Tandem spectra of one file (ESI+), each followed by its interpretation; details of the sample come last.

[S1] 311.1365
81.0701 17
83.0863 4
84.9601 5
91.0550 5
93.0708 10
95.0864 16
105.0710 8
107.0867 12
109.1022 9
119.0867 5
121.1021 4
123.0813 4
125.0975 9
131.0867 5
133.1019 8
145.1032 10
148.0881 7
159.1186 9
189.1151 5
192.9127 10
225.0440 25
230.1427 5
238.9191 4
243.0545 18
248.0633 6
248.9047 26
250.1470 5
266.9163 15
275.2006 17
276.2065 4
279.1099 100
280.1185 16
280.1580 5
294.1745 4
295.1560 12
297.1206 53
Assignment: Mass differences fit CH4O to 279.1099. By mass alone: 81.0701 C6H9+. No confident formula. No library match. It comes off at 218 s.

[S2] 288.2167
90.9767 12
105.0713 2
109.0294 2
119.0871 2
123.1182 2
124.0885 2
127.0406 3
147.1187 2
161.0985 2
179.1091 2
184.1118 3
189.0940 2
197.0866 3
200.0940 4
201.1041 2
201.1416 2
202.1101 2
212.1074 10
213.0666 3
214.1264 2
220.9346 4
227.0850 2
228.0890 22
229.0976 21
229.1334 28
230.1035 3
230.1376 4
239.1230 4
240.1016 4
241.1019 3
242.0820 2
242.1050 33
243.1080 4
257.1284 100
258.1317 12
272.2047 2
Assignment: Best ion formula, uncertain: C15H30NO4+. This spectrum alone may not be enough to confirm it. Some main peaks are unassigned, so the spectrum may be mixed. It comes off at 219 s.

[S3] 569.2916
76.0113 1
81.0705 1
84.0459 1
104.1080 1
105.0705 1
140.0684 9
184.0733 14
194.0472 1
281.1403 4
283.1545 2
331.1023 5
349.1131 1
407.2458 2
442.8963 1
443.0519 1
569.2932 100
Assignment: By mass alone: 105.0705 C8H9+, 81.0705 C6H9+. No confident formula. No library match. It comes off at 218 s.

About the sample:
Species: Zea mays
Acquired on: Q-Exactive
Preparation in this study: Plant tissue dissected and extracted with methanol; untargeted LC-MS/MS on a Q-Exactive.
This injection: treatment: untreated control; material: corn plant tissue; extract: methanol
Data set: Corn-Bacillus Interaction V
Keywords: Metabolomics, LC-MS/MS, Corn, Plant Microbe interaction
